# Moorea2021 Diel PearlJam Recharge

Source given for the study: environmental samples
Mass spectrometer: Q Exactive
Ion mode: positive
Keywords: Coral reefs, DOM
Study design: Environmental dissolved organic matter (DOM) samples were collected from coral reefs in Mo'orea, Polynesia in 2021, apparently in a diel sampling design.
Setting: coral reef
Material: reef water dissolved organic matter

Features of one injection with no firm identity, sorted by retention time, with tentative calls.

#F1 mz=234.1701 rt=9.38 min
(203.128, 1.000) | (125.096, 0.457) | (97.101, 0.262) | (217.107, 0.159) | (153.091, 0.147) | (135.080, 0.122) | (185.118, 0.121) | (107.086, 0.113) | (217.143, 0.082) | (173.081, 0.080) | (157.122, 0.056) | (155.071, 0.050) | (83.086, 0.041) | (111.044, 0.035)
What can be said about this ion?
Tentatively Dimethyl azelate, COC(=O)CCCCCCCC(=O)OC (C11H20O4, [M+NH4]+). Class: Fatty Acyls. Estimated probability 0.51.
Assigned peaks: 83.086 = C6H11+; 97.101 = C7H13+; 107.086 = C8H11+; 125.096 = C8H13O+; 135.080 = C9H11O+ (C2H13NO3 lost); 153.091 = C9H13O2+ (C2H11NO2 lost); 157.122 = C9H17O2+ (C2H7NO2 lost); 185.118 = C10H17O3+ (CH7NO lost); 203.128 = C10H19O4+ (CH5N lost); 217.143 = C11H21O4+ (NH3 lost)
Candidates for C11H20O4 [M+NH4]+, with the chance of each: Dimethyl azelate, COC(=O)CCCCCCCC(=O)OC 0.51; 10-Methoxy-10-oxodecanoic acid, COC(=O)CCCCCCCCC(=O)O 0.06; not listed 0.43

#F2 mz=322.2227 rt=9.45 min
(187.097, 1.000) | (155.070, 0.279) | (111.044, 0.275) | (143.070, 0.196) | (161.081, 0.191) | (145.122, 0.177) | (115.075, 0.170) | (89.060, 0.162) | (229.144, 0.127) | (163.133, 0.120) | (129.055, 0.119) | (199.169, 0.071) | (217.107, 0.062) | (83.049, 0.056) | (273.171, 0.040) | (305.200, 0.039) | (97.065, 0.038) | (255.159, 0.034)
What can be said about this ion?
Ion formula C15H32NO6+; adduct and structure open. Estimated probability 1.00.
Assigned peaks: 83.049 = C5H7O+; 89.060 = C4H9O2+; 111.044 = C6H7O2+; 115.075 = C6H11O2+; 129.055 = C6H9O3+; 143.070 = C7H11O3+; 145.122 = C8H17O2+; 155.070 = C8H11O3+; 161.081 = C7H13O4+; 163.133 = C8H19O3+; 199.169 = C12H23O2+; 229.144 = C12H21O4+ (C3H11NO2 lost); 273.171 = C14H25O5+ (CH7NO lost)

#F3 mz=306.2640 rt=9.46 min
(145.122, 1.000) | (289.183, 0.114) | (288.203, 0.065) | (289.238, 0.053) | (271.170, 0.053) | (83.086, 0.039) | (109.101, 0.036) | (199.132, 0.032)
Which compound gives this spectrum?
Best ion formula, uncertain: C16H36NO4+. Estimated probability 0.78.
Assigned peaks: 145.122 = C8H17O2+; 289.238 = C16H33O4+ (NH3 lost)

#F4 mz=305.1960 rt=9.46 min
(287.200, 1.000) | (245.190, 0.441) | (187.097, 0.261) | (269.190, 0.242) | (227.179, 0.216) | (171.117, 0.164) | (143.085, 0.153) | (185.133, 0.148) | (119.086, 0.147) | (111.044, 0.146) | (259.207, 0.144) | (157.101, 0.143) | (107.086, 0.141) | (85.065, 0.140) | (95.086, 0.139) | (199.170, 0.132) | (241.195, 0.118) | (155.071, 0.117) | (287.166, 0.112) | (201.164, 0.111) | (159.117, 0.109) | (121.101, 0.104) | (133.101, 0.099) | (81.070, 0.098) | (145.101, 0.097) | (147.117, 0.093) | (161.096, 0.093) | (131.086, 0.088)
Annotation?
Ion formula C15H29O6+; adduct and structure open. A better scan would help confirm this.

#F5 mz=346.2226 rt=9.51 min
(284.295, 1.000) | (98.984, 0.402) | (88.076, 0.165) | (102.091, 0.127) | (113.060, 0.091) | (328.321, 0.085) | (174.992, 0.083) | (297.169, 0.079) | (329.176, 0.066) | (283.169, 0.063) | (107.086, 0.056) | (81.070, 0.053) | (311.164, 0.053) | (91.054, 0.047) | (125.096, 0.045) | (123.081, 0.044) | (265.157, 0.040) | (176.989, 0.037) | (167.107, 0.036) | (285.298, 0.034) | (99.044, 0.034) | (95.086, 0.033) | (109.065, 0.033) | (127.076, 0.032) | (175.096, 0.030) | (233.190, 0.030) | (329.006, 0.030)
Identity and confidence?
Ion formula C17H32NO6+; adduct and structure open. A better scan would help confirm this.

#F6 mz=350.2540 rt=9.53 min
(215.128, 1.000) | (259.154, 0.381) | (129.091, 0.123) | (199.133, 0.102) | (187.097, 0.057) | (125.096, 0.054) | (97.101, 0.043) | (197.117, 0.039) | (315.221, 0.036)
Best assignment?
Ion formula C17H36NO6+; adduct and structure open. Some main peaks are unassigned, so the spectrum may be mixed.

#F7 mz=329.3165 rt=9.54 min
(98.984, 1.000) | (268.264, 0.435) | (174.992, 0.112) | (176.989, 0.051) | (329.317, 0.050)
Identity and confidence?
Ion C19H41N2O2+, likely [M+H]+ of C19H40N2O2; structure open. Some main peaks are unassigned, so the spectrum may be mixed.

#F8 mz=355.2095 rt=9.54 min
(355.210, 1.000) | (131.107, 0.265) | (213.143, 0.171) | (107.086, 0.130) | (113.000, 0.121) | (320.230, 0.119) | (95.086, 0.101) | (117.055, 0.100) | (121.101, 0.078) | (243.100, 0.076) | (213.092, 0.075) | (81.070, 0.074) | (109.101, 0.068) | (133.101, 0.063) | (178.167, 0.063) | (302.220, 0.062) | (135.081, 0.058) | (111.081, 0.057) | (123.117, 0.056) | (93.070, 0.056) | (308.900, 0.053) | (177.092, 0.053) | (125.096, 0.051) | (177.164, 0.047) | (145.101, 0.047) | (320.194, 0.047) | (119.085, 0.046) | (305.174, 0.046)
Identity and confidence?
Best ion formula, uncertain: C17H32NaO6+. This ion alone may not settle the call. Estimated probability 0.72.
Assigned peaks: 81.070 = C6H9+; 93.070 = C7H9+; 95.086 = C7H11+; 107.086 = C8H11+; 109.101 = C8H13+; 111.081 = C7H11O+; 117.055 = C5H9O3+; 119.085 = C9H11+; 121.101 = C9H13+; 123.117 = C9H15+; 125.096 = C8H13O+; 131.107 = C7H15O2+; 133.101 = C10H13+; 135.081 = C9H11O+; 145.101 = C11H13+; 177.092 = C11H13O2+; 177.164 = C13H21+; 355.210 = C17H32NaO6+ (precursor)

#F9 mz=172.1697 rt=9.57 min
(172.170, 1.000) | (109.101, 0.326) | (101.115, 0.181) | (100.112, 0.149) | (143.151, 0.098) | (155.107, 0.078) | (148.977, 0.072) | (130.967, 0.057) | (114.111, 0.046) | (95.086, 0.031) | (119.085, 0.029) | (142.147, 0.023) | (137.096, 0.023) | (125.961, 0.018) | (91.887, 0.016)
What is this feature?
Ion C10H22NO+, likely [M+H]+ of C10H21NO; structure open.

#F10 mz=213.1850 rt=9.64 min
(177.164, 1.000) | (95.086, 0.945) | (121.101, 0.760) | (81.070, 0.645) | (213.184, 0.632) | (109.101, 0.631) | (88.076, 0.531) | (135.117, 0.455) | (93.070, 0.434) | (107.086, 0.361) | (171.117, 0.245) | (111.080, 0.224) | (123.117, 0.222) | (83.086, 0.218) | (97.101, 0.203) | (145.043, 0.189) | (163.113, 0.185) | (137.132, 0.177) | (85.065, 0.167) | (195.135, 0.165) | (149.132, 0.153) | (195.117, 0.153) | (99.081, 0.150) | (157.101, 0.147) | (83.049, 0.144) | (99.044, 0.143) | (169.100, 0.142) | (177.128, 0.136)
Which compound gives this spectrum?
Ion C13H25O2+, likely [M+H]+ of C13H24O2; structure open. Estimated probability 0.88.
Assigned peaks: 81.070 = C6H9+; 83.049 = C5H7O+; 83.086 = C6H11+; 85.065 = C5H9O+; 93.070 = C7H9+; 95.086 = C7H11+; 97.101 = C7H13+; 99.044 = C5H7O2+; 99.081 = C6H11O+; 107.086 = C8H11+; 109.101 = C8H13+; 111.080 = C7H11O+; 123.117 = C9H15+ (C4H10O2 lost); 135.117 = C10H15+ (C3H10O2 lost); 137.132 = C10H17+ (C3H8O2 lost); 149.132 = C11H17+ (C2H8O2 lost); 177.164 = C13H21+ (2 H2O lost); 213.184 = C13H25O2+ (precursor)

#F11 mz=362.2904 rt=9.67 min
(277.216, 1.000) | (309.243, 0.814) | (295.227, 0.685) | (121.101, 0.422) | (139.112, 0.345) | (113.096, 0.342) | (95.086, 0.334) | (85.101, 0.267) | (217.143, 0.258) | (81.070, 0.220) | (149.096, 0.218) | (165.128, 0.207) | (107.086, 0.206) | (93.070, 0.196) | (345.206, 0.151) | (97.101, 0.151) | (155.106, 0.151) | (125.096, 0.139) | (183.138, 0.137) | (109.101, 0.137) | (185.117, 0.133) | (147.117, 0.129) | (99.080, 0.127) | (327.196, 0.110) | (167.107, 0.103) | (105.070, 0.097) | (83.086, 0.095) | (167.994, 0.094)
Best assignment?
Tentatively the lipid FA 18:1;O3 methyl ester (C19H36O5, [M+NH4]+). Estimated probability 0.55.
Assigned peaks: 81.070 = C6H9+; 83.086 = C6H11+; 85.101 = C6H13+; 93.070 = C7H9+; 95.086 = C7H11+; 97.101 = C7H13+; 99.080 = C6H11O+; 105.070 = C8H9+; 107.086 = C8H11+; 109.101 = C8H13+; 113.096 = C7H13O+; 121.101 = C9H13+; 125.096 = C8H13O+; 139.112 = C9H15O+; 147.117 = C11H15+; 149.096 = C10H13O+; 155.106 = C9H15O2+; 165.128 = C11H17O+; 167.107 = C10H15O2+; 183.138 = C11H19O2+; 185.117 = C10H17O3+; 217.143 = C11H21O4+; 277.216 = C18H29O2+ (CH11NO3 lost); 295.227 = C18H31O3+ (CH9NO2 lost); 309.243 = C19H33O3+ (2 H2O + NH3 lost)

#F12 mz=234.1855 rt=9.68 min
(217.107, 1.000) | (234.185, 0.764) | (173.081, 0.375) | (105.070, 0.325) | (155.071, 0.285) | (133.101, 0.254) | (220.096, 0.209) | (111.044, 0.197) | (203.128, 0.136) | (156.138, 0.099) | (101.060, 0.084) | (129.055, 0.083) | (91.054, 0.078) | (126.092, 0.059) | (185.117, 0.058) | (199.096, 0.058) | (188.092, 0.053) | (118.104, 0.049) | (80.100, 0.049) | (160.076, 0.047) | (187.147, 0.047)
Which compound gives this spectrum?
Best ion formula, uncertain: C15H24NO+. Some main peaks are unassigned, so the spectrum may be mixed.

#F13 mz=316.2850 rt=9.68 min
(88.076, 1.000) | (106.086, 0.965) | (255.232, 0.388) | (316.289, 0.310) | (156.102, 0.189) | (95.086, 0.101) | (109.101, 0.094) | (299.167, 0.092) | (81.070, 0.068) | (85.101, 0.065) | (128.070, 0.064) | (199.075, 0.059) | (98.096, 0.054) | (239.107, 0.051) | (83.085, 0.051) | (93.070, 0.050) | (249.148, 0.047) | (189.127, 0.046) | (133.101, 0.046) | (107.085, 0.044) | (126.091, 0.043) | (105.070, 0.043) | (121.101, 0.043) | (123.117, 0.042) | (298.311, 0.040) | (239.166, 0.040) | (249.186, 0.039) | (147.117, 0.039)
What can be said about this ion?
[M+H]+ of C18H37NO3; a weak lead is N,N-bis(2-hydroxyethyl)tetradecanamide, CCCCCCCCCCCCCC(=O)N(CCO)CCO or something close to it. Class: Fatty Acyls. Estimated probability 0.61.
Assigned peaks: 81.070 = C6H9+; 83.085 = C6H11+; 85.101 = C6H13+; 88.076 = C4H10NO+; 93.070 = C7H9+; 95.086 = C7H11+; 98.096 = C6H12N+; 105.070 = C8H9+; 106.086 = C4H12NO2+; 107.085 = C8H11+; 109.101 = C8H13+; 121.101 = C9H13+; 123.117 = C9H15+; 126.091 = C7H12NO+; 128.070 = C6H10NO2+; 133.101 = C10H13+; 156.102 = C8H14NO2+; 255.232 = C16H31O2+ (C2H7NO lost); 316.289 = C18H38NO3+ (precursor)
Candidates for C18H37NO3 [M+H]+, with the chance of each: N,N-bis(2-hydroxyethyl)tetradecanamide, CCCCCCCCCCCCCC(=O)N(CCO)CCO 0.61; not listed 0.39

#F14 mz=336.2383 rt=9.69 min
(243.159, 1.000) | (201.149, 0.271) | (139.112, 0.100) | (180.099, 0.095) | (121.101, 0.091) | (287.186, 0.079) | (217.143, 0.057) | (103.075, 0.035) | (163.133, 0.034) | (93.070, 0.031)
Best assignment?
[M+NH4]+ of C16H30O6; a weak lead is bis(2-methoxyethyl) decanedioate, COCCOC(=O)CCCCCCCCC(=O)OCCOC or something close to it. Class: Fatty Acyls. Estimated probability 0.51.
Assigned peaks: 121.101 = C9H13+; 139.112 = C9H15O+; 201.149 = C11H21O3+; 217.143 = C11H21O4+; 243.159 = C13H23O4+ (C3H11NO2 lost); 287.186 = C15H27O5+ (CH7NO lost)
Candidates for C16H30O6 [M+NH4]+, with the chance of each: bis(2-methoxyethyl) decanedioate, COCCOC(=O)CCCCCCCCC(=O)OCCOC 0.35; not listed 0.65

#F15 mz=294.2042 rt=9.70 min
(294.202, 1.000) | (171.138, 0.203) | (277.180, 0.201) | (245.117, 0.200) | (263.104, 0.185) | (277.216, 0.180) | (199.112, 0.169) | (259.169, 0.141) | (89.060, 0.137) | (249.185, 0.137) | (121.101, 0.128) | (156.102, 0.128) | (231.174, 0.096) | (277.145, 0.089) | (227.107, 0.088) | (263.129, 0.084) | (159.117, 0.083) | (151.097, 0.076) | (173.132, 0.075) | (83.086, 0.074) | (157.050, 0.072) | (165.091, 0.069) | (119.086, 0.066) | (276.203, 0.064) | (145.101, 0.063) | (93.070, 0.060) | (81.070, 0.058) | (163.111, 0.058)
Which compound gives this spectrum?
Small ions: 171.138 C10H19O2+, 156.102 C8H14NO2+, 151.097 C6H15O4+, 93.070 C7H9+, 89.060 C4H9O2+, 83.086 C6H11+, 81.070 C6H9+.

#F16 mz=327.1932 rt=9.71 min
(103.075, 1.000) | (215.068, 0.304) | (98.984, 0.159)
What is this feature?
Ion C14H32O6P+, likely [M+H]+ of C14H31O6P; structure open. Estimated probability 0.87.
Assigned peaks: 98.984 = H4O4P+; 103.075 = C5H11O2+; 215.068 = C6H16O6P+

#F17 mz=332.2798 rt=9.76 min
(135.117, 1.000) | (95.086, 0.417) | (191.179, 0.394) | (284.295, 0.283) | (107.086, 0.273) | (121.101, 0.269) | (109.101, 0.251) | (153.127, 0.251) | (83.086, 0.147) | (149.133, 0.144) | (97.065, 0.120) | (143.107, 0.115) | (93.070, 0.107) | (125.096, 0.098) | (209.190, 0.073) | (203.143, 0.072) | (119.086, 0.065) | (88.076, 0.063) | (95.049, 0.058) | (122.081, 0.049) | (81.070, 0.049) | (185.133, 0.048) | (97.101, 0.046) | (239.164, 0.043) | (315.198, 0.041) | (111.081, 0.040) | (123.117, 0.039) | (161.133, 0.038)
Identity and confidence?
Ion C18H38NO4+, likely [M+NH4]+ of C18H34O4; structure open. Estimated probability 0.86.
Assigned peaks: 81.070 = C6H9+; 83.086 = C6H11+; 93.070 = C7H9+; 95.049 = C6H7O+; 95.086 = C7H11+; 97.065 = C6H9O+; 97.101 = C7H13+; 107.086 = C8H11+; 109.101 = C8H13+; 119.086 = C9H11+; 121.101 = C9H13+; 125.096 = C8H13O+; 135.117 = C10H15+; 143.107 = C8H15O2+; 149.133 = C11H17+; 153.127 = C10H17O+

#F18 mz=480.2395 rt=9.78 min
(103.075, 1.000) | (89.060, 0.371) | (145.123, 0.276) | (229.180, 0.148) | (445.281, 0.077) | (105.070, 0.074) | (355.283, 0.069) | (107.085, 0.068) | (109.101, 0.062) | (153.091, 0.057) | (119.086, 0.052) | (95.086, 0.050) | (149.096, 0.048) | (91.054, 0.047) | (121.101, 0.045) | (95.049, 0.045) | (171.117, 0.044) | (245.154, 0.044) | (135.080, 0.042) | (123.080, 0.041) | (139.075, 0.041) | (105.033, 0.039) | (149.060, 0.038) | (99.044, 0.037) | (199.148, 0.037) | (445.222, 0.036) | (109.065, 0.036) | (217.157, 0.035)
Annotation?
Small ions: 145.123 C8H17O2+, 119.086 C9H11+, 109.101 C8H13+, 107.085 C8H11+, 105.070 C8H9+, 103.075 C5H11O2+, 95.086 C7H11+, 89.060 C4H9O2+. Candidate ion formulas, none certain: C28H34NO6+ (91% of fragment height).

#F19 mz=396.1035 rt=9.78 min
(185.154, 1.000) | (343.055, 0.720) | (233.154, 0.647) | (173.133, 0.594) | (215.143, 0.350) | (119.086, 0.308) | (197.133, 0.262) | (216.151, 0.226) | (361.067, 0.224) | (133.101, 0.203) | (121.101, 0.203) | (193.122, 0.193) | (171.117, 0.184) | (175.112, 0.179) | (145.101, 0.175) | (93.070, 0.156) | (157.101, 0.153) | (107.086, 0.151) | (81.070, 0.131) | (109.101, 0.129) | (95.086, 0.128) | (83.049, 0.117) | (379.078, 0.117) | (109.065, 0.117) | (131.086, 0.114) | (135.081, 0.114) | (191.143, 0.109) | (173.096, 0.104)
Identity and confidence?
Losses from the precursor: H2O + NH3 to 361.067. Small ions: 173.133 C13H17+, 171.117 C13H15+, 157.101 C12H13+, 145.101 C11H13+, 135.081 C9H11O+, 133.101 C10H13+, 131.086 C10H11+, 121.101 C9H13+, 119.086 C9H11+, 109.101 C8H13+, 109.065 C7H9O+, 107.086 C8H11+, 95.086 C7H11+, 93.070 C7H9+, 83.049 C5H7O+, 81.070 C6H9+. Candidate ion formulas, none certain: C19H23ClNO4S+ (100% of fragment height).
